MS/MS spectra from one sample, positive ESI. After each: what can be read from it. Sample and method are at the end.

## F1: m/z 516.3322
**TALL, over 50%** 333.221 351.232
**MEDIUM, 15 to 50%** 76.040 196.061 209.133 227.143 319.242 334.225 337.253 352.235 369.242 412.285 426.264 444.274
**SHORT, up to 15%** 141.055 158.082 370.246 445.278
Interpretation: By mass alone: 76.040 C2H6NO2+. No formula scored well. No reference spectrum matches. Observed at 584 s.

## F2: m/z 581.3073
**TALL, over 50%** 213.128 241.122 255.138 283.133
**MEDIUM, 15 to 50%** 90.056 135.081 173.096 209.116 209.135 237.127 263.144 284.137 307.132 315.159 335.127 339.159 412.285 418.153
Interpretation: By mass alone: 135.081 C9H11O+, 90.056 C3H8NO2+. No formula scored well. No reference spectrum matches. Observed at 585 s.

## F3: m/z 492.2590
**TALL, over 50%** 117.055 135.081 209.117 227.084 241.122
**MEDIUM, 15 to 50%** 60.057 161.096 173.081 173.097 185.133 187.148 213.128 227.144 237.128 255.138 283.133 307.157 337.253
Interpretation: By mass alone: 135.081 C9H11O+, 117.055 C5H9O3+. No formula scored well. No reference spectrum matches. Observed at 586 s.

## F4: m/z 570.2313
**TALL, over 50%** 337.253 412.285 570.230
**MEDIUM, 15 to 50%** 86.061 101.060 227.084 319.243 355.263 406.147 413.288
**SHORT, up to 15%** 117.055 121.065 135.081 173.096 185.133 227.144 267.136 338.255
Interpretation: By mass alone: 121.065 C8H9O+, 101.060 C5H9O2+, 86.061 C4H8NO+. No formula scored well. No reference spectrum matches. Observed at 586 s.

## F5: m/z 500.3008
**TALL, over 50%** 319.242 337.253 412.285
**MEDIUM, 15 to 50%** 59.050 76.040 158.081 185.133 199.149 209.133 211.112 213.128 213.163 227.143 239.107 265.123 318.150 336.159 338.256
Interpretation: By mass alone: 76.040 C2H6NO2+. Formula candidates: C29H42NO6+ 0.77. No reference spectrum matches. Observed at 586 s.

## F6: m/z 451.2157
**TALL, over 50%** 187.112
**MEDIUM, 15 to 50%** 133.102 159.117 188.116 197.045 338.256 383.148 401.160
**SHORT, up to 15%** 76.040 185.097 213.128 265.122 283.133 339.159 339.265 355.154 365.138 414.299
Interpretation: By mass alone: 159.117 C12H15+, 133.102 C10H13+, 76.040 C2H6NO2+. No formula scored well. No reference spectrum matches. Observed at 588 s.

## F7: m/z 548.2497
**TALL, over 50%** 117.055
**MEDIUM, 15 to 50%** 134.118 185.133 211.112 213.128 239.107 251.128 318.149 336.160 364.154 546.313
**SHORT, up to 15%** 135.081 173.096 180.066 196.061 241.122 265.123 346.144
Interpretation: Likely formula C28H37NO10 ([M+H]+, ion C28H38NO10+). Estimated probability 0.89. Observed at 593 s.

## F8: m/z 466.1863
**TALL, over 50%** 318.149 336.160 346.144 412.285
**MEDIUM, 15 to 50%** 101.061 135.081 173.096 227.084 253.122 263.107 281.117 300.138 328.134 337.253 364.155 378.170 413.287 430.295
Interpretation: Precursor loses C8H13NO5 to 263.107. By mass alone: 135.081 C9H11O+, 101.061 C5H9O2+. No formula scored well. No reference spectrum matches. Observed at 596 s.

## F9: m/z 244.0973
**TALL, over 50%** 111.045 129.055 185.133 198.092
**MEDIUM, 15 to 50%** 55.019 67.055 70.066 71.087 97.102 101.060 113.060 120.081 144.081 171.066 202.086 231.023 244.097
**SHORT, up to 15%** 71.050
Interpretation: Precursor loses C2H2O to 202.086, CH2O2 to 198.092. Main product ions: 198.092 C13H12NO+, 129.055 C6H9O3+, 113.060 C6H9O2+, 111.045 C6H7O2+. Likely formula C14H13NO3 ([M+H]+, ion C14H14NO3+). Estimated probability 0.74. Observed at 597 s.

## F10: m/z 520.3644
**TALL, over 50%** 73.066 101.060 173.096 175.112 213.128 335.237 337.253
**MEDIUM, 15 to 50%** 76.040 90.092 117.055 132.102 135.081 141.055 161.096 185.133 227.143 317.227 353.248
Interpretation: By mass alone: 101.060 C5H9O2+, 90.092 C4H12NO+, 73.066 C4H9O+. No formula scored well. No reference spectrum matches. Observed at 598 s.

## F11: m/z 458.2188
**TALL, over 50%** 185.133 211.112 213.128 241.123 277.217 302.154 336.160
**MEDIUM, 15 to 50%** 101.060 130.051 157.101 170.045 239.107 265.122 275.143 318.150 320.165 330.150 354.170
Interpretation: By mass alone: 157.101 C12H13+, 130.051 C5H8NO3+, 101.060 C5H9O2+. No formula scored well. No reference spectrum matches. Observed at 598 s.

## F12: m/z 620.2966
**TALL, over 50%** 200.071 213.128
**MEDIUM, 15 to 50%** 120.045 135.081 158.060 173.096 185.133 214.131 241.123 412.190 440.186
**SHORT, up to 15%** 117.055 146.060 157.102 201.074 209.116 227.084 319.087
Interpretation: By mass alone: 157.102 C12H13+, 135.081 C9H11O+, 117.055 C5H9O3+. No formula scored well. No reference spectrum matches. Observed at 600 s.

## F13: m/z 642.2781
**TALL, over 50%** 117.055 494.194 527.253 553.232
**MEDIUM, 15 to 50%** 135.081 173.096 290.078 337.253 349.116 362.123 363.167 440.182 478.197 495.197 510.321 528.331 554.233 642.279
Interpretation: By mass alone: 135.081 C9H11O+, 117.055 C5H9O3+. No formula scored well. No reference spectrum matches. Observed at 601 s.

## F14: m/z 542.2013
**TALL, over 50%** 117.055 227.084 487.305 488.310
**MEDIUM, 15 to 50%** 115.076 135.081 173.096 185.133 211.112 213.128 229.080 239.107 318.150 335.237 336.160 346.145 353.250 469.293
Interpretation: By mass alone: 135.081 C9H11O+, 117.055 C5H9O3+, 115.076 C6H11O2+. No formula scored well. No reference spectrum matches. Observed at 601 s.

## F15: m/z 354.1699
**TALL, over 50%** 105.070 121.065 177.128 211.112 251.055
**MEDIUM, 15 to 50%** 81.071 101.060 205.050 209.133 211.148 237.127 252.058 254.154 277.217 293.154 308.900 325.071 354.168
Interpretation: Ion formula probably C21H24NO4+. Estimated probability 0.63. Observed at 606 s.

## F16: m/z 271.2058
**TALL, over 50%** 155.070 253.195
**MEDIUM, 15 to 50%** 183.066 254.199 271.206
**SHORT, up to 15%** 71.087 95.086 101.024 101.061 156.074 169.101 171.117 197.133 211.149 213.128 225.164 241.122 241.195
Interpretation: Assigned ions: 253.195 C19H25+, 171.117 C13H15+, 71.087 C5H11+. Composition C19H27O+; not identified further. Observed at 607 s.

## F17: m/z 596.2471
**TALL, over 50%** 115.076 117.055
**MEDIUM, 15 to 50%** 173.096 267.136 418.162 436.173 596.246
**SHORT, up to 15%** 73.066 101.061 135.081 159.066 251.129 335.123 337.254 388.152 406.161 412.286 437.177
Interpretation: Likely formula C30H39NO10 ([M+Na]+, ion C30H39NNaO10+). Another ion of the same compound would help confirm this. Estimated probability 0.81. Observed at 610 s.

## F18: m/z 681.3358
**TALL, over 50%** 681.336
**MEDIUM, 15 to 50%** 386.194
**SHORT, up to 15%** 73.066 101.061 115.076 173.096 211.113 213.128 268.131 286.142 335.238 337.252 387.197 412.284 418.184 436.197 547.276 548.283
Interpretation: By mass alone: 101.061 C5H9O2+, 73.066 C4H9O+. Formula candidates: C35H50N2NaO10+ 0.10. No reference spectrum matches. Observed at 611 s.

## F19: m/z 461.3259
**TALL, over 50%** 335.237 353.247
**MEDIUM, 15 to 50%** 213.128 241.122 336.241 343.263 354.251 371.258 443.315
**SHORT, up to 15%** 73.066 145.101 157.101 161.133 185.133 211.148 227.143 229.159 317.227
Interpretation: Assigned ions: 371.258 C24H35O3+, 213.128 C15H17O+. Composition C28H45O5+; not identified further. Much of the strong signal is not assigned to this ion. Observed at 615 s.

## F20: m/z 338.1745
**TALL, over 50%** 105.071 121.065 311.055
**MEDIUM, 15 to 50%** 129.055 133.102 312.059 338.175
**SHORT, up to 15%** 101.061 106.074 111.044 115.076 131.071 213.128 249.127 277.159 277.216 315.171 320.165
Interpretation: Composition C21H24NO3+; not identified further. Estimated probability 0.99. Observed at 618 s.

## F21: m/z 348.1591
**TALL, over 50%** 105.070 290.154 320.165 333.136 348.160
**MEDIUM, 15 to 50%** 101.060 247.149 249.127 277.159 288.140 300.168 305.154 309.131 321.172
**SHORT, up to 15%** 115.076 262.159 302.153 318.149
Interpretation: Precursor loses CO to 320.165, CH2O to 318.149, HNCO to 305.154, C2H4O2 to 288.140. Fragments: 320.165 C21H22NO2+, 290.154 C20H20NO+. Ion formula probably C22H22NO3+. Estimated probability 0.65. Observed at 618 s.

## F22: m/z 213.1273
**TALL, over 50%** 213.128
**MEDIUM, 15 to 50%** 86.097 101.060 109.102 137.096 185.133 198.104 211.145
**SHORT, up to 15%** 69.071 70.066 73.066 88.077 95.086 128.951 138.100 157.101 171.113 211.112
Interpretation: Precursor loses CO to 185.133. By mass alone: 137.096 C9H13O+, 109.102 C8H13+, 95.086 C7H11+. No formula scored well. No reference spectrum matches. Observed at 619 s.

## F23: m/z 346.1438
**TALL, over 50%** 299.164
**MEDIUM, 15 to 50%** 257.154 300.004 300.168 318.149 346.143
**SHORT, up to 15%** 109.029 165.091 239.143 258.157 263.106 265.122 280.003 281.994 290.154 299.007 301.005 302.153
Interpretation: Composition C22H20NO3+; not identified further. Another ion of the same compound would help confirm this. Much of the strong signal is not assigned to this ion. Observed at 622 s.

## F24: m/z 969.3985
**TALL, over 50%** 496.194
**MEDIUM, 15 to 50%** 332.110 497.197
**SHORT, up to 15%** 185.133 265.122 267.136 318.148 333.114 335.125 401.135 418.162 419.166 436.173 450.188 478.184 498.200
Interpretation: Peaks explained: 436.173 C23H27NNaO6+, 332.110 C15H19NNaO6+. Ion formula probably C50H62N2NaO16+. Estimated probability 0.85. Observed at 623 s.

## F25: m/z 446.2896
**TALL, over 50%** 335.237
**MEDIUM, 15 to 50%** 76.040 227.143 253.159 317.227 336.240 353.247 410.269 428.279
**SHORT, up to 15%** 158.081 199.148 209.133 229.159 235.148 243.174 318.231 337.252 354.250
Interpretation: Precursor loses 2 H2O to 410.269. Tentatively 7-oxo-glycodeoxycholate, CC(CCC(=O)NCC(=O)O)C1CCC2C3C(=O)CC4CC(O)CCC4(C)C3CC(O)C12C or a related isomer (C26H41NO6, [M+H-H2O]+). Class: Steroids and steroid derivatives. Estimated probability 0.51. Observed at 625 s.
Candidates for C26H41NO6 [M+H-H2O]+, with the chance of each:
7-oxo-glycodeoxycholate, CC(CCC(=O)NCC(=O)O)C1CCC2C3C(=O)CC4CC(O)CCC4(C)C3CC(O)C12C: 0.24
none of these: 0.76

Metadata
Organism or sample type: Fusarium fujikuroi
Instrument: Q Exactive
Study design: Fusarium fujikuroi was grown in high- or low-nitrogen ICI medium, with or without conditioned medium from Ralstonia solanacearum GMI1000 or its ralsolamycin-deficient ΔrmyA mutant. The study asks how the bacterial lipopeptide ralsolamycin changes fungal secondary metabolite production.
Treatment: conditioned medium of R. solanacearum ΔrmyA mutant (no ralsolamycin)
Material: culture extract
Medium: low-nitrogen ICI medium (6 mM NH4NO3)
Study: Fusarium
Keywords: Co-Culture 10% ICI 100% ICI
Repository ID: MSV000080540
